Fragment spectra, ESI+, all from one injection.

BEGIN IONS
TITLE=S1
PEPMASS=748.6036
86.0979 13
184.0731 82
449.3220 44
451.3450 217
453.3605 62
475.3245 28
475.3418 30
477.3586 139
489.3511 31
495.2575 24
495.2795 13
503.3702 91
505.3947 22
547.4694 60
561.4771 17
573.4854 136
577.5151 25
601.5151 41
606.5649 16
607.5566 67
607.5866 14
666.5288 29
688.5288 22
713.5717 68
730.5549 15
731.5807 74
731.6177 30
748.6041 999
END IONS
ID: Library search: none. No confident formula. Losses from the precursor: NH3 to 731.5807, H2O + NH3 to 713.5717. RT 7.6 min.

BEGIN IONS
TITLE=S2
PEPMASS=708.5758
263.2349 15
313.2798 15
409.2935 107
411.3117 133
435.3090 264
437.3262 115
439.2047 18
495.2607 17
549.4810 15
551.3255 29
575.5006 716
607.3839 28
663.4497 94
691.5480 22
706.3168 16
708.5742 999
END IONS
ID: Likely formula C42H74O7 ([M+NH4]+, ion C42H78NO7+). Likely class: Glycerolipids. (p = 0.96). RT 7.5 min.
Peak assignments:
  409.2935 = C24H41O5+
  411.3117 = C24H43O5+
  435.3090 = C26H43O5+
  437.3262 = C26H45O5+
  575.5006 = C37H67O4+
  708.5742 = precursor

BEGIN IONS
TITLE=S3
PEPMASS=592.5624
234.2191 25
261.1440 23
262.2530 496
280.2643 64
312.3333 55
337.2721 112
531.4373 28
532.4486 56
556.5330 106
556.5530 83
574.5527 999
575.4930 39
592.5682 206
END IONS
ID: A weak lead: Cer 38:2;O2, C38H73NO3, [M+H]+. (p = 0.58). RT 7.6 min.
Peak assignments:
  262.2530 = C18H32N+
  280.2643 = C18H34NO+
  337.2721 = C21H37O3+
  574.5527 = C38H72NO2+ (loss of H2O)
  592.5682 = precursor

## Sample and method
Organism or sample type: Homo sapiens
Material: subcutaneous adipose tissue
Method: QTOF positive mode
Treatment: before acute exercise
Study: Metabolomics Workbench ST000777 - GNPS - Metabolic Adaptations to Chronic and Acute Exercise in Overweight Adults (ATX-Study) preliminary data
Accession: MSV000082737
